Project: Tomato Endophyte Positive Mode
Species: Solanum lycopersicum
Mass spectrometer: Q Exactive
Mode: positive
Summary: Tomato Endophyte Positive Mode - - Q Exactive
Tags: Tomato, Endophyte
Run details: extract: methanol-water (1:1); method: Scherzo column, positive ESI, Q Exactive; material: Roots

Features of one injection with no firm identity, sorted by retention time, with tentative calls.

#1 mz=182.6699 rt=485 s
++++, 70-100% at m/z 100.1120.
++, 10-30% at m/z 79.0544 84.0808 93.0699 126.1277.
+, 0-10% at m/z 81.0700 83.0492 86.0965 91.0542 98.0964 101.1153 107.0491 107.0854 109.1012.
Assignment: Formula: undetermined. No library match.

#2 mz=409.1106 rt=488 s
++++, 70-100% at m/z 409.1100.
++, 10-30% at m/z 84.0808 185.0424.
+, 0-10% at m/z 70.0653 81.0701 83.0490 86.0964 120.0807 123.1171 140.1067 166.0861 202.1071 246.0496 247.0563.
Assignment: Fragments with one fitting formula: 123.1171 C9H15+, 120.0807 C8H10N+, 86.0964 C5H12N+, 84.0808 C5H10N+, 81.0701 C6H9+, 70.0653 C4H8N+. Formula: undetermined. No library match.

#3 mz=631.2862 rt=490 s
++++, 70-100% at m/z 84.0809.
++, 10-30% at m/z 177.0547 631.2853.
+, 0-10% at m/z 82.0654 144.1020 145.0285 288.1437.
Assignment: Fragments with one fitting formula: 144.1020 C7H14NO2+, 84.0809 C5H10N+. Candidate ion formulas, none certain: C32H43N2O11+ (score 0.25, explains 96%). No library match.

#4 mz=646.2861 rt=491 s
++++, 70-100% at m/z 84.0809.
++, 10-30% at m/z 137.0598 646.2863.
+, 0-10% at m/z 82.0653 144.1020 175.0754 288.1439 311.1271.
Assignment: Candidate ion formulas, none certain: C33H44NO12+ (score 0.58, explains 100%). Under C33H44NO12+: peaks explained: 288.1439 C13H22NO6+, 175.0754 C11H11O2+, 137.0598 C8H9O2+. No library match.

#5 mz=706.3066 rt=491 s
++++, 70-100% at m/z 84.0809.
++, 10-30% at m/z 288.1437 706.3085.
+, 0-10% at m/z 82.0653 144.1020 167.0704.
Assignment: Fragments with one fitting formula: 144.1020 C7H14NO2+, 84.0809 C5H10N+. Candidate ion formulas, none certain: C35H48NO14+ (score 0.61, explains 100%). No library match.

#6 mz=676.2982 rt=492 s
++++, 70-100% at m/z 84.0809.
++, 10-30% at m/z 144.1019 676.2964 [C34H46NO13+ precursor].
+, 0-10% at m/z 82.0652 137.0596 142.0862 167.0703 288.1435 [C13H22NO6+] 289.0853 305.0797 321.1115 337.1068.
Assignment: Ion formula probably C34H46NO13+. A better scan would help confirm this. Estimated probability 0.69.

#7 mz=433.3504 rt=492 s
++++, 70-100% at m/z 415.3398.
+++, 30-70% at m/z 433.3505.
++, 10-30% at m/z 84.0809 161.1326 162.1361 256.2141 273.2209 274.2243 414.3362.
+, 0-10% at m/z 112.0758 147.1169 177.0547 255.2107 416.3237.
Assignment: Ion formula C27H46NO3+; adduct and structure open. What was isolated is the M+1 isotope of that ion.

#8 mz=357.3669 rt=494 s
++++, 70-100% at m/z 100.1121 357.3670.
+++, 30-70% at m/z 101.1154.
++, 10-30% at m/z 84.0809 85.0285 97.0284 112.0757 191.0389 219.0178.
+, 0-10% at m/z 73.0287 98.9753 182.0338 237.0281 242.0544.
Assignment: Fragments with one fitting formula: 112.0757 C6H10NO+, 100.1121 C6H14N+, 97.0284 C5H5O2+, 85.0285 C4H5O2+, 84.0809 C5H10N+, 73.0287 C3H5O2+. Formula: undetermined. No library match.

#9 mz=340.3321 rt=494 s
++++, 70-100% at m/z 86.0965 [C5H12N+].
+++, 30-70% at m/z 340.3324 [C20H42N3O+ precursor].
++, 10-30% at m/z 100.1120 [C6H14N+] 224.2012 [C14H26NO+].
+, 0-10% at m/z 72.0810 [C4H10N+] 126.1277 [C8H16N+] 137.0596 146.0320 166.0860 175.0749 177.0544 178.0580 255.2428 [C15H31N2O+ (C5H11N lost)] 309.2895 [C19H37N2O+ (CH5N lost)].
Assignment: Ion formula probably C20H42N3O+. Estimated probability 0.70.

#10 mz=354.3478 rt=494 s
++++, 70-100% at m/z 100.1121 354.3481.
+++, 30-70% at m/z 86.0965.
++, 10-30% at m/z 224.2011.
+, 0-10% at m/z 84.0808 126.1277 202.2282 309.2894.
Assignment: Candidate ion formulas, none certain: C21H44N3O+ (score 0.65, explains 92%). The first would be C21H43N3O as [M+H]+. Under C21H44N3O+: fragment formulas: 224.2011 C14H26NO+, 126.1277 C8H16N+, 100.1121 C6H14N+, 86.0965 C5H12N+. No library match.

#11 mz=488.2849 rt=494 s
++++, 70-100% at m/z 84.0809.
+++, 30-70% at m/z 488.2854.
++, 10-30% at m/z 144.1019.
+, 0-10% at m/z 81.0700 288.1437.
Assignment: Fragments with one fitting formula: 144.1019 C7H14NO2+, 84.0809 C5H10N+. Candidate ion formulas, none certain: C24H42NO9+ (score 0.86, explains 100%). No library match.

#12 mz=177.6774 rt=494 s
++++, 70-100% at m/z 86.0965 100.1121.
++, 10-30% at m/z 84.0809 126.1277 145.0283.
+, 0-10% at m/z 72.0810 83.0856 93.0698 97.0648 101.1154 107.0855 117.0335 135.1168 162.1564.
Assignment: Formula: undetermined. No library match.

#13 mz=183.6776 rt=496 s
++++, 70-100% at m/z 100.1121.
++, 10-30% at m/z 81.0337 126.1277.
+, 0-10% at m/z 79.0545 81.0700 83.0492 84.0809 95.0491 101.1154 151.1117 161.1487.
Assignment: Formula: undetermined. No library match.

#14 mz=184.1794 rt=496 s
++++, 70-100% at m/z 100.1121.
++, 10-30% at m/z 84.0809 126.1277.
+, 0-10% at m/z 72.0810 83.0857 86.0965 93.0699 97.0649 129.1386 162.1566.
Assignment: Fragments with one fitting formula: 126.1277 C8H16N+, 100.1121 C6H14N+, 84.0809 C5H10N+. Formula: undetermined. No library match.

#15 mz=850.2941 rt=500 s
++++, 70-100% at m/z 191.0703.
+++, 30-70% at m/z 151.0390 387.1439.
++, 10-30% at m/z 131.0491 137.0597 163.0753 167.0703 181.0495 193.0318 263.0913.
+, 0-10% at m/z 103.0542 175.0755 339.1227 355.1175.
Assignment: Fragments with one fitting formula: 103.0542 C8H7+. Formula: undetermined. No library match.

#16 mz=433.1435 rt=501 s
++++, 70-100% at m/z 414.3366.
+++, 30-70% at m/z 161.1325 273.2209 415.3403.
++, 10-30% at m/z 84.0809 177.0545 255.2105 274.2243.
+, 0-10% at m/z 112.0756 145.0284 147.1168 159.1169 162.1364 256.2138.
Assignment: Fragments with one fitting formula: 161.1325 C12H17+, 159.1169 C12H15+, 147.1168 C11H15+, 112.0756 C6H10NO+, 84.0809 C5H10N+. Formula: undetermined. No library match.

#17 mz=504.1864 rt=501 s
++++, 70-100% at m/z 177.0547 [C10H9O3+].
+++, 30-70% at m/z 145.0284 [C9H5O2+].
++, 10-30% at m/z 218.0814 [C12H12NO3+] 342.1339 [C19H20NO5+].
+, 0-10% at m/z 117.0335 [C8H5O+] 137.0598 149.0598 175.0755 [C11H11O2+].
Assignment: Ion formula probably C25H30NO10+. Estimated probability 0.89.

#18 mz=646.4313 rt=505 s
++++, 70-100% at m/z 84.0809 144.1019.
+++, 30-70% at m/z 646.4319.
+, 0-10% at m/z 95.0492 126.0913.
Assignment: Candidate ion formulas, none certain: C37H60NO8+ (score 0.82, explains 100%). Under C37H60NO8+: assigned ions: 144.1019 C7H14NO2+, 126.0913 C7H12NO+, 84.0809 C5H10N+. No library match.

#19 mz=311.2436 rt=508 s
++++, 70-100% at m/z 311.2435 [C16H31N4O2+ precursor].
++, 10-30% at m/z 72.0811 [C4H10N+] 153.1023 [C8H13N2O+] 237.1962 [C14H25N2O+ (C2H6N2O lost)] 238.1802 [C14H24NO2+ (C2H7N3 lost)].
+, 0-10% at m/z 107.0855 [C8H11+] 114.1026 [C5H12N3+] 128.1181 [C6H14N3+] 178.1227 [C11H16NO+] 219.1858 [C14H23N2+ (C2H8N2O2 lost)] 220.1697 [C14H22NO+ (C2H9N3O lost)] 255.2064 [C14H27N2O2+ (C2H4N2 lost)] 280.2016 [C15H26N3O2+ (CH5N lost)] 294.2170 [C16H28N3O2+ (NH3 lost)].
Assignment: C16H31N4O2+; most likely C16H30N4O2 as [M+H]+. No structure assigned. A better scan would help confirm this. Estimated probability 0.71.

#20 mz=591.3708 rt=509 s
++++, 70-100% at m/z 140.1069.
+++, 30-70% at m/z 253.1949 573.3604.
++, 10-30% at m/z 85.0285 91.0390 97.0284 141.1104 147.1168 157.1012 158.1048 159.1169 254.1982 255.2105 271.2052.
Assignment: C33H52NO8+; most likely C33H51NO8 as [M+H]+. No structure assigned. Likely class: Steroids and steroid derivatives. What was isolated is the M+1 isotope of that ion. Estimated probability 0.87.

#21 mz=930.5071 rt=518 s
++++, 70-100% at m/z 870.4846 [C44H72NO16+ (C2H4O2 lost)].
+++, 30-70% at m/z 73.0287 [C3H5O2+] 84.0809 [C5H10N+] 85.0285 [C4H5O2+] 97.0284 [C5H5O2+] 131.0855 [C10H11+] 149.0961 [C10H13O+] 161.1325 [C12H17+] 255.2105 [C19H27+] 930.5065 [C46H76NO18+ precursor].
++, 10-30% at m/z 105.0699 [C8H9+] 115.0390 [C5H7O3+] 145.1013 [C11H13+] 163.1117 [C11H15O+].
Assignment: Ion formula probably C46H76NO18+. Estimated probability 0.51.

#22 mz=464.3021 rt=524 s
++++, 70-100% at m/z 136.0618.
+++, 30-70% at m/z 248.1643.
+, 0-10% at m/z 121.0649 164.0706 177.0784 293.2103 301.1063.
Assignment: Ion formula probably C26H42NO6+. A better scan would help confirm this.

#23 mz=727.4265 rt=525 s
++++, 70-100% at m/z 97.0284 [C5H5O2+] 99.0804 [C6H11O+] 109.1012 [C8H13+] 271.2052 [C19H27O+].
+++, 30-70% at m/z 81.0700 [C6H9+] 157.1012 [C12H13+] 253.1950 [C19H25+] 255.2104 [C19H27+] 273.2209 [C19H29O+] 381.3153 [C27H41O+] 399.3256 [C27H43O2+] 417.3364 [C27H45O3+].
++, 10-30% at m/z 159.1168 [C12H15+] 161.1325 [C12H17+].
Assignment: Ion formula probably C38H63O13+. Likely class: Steroids and steroid derivatives. Estimated probability 0.78.

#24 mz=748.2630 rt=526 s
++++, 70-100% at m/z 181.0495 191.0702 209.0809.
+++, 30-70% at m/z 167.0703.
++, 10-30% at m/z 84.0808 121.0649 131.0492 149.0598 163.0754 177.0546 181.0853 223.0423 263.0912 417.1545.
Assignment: Fragments with one fitting formula: 121.0649 C8H9O+, 84.0808 C5H10N+. Candidate ion formulas, none certain: C32H46NO19+ (score 0.26, explains 100%). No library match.

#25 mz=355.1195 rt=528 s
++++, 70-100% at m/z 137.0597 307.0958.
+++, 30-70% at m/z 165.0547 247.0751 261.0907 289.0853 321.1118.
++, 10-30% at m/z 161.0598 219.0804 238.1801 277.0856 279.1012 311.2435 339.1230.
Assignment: Formula: undetermined. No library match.

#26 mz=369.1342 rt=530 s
++++, 70-100% at m/z 100.1120.
+++, 30-70% at m/z 337.1066 [C20H17O5+ (CH4O lost)].
++, 10-30% at m/z 167.0703 [C9H11O3+] 175.0390 [C10H7O3+] 207.0651 [C11H11O4+] 291.1006 [C19H15O3+ (C2H6O3 lost)] 369.1331 [C21H21O6+ precursor].
+, 0-10% at m/z 101.1153 147.0441 [C9H7O2+] 189.0546 [C11H9O3+] 199.0755 [C13H11O2+] 265.0856 [C17H13O3+] 307.0959 [C19H15O4+ (C2H6O2 lost)] 309.1113 [C19H17O4+ (C2H4O2 lost)].
Assignment: Ion formula C21H21O6+; adduct and structure open. Estimated probability 0.96.
Possible structures for C21H20O6 [M+H]+ (probability): COc1cc(C=CC(=O)CC(=O)C=Cc2ccc(O)cc2)cc(OC)c1O, p=23%; something else, p=77%

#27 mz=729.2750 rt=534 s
++++, 70-100% at m/z 167.0703 [C9H11O3+].
+++, 30-70% at m/z 175.0753 [C11H11O2+] 339.1230 [C20H19O5+] 351.1228 [C21H19O5+].
++, 10-30% at m/z 153.0547 [C8H9O3+] 187.0754 [C12H11O2+] 191.0703 [C11H11O3+] 193.0859 [C11H13O3+] 199.0753 [C13H11O2+] 307.0958 [C19H15O4+] 319.0962 [C20H15O4+] 321.1113 [C20H17O4+] 341.1387 [C20H21O5+] 353.1385 [C21H21O5+].
Assignment: C37H45O15+; most likely C37H44O15 as [M+H]+. No structure assigned. Estimated probability 0.73.

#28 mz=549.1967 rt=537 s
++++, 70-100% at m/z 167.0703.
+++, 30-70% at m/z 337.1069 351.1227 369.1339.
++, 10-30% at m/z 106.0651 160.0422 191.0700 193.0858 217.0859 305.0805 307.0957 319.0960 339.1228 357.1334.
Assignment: Precursor loses C6H12O6 to 369.1339. Fragments with one fitting formula: 106.0651 C7H8N+. Formula: undetermined. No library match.

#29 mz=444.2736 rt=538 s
++++, 70-100% at m/z 290.2109 [C18H28NO2+] 308.2212 [C18H30NO3+] 444.2739 [C26H38NO5+ precursor].
+++, 30-70% at m/z 86.0965 [C5H12N+].
++, 10-30% at m/z 91.0542 [C7H7+] 119.0491 [C8H7O+] 132.1019 [C6H14NO2+] 245.0159.
+, 0-10% at m/z 98.0601 [C5H8NO+] 137.0597 [C8H9O2+] 179.1302 198.9741 214.1438 [C11H20NO3+] 262.2160 [C17H28NO+].
Assignment: Ion formula probably C26H38NO5+. Estimated probability 0.77.
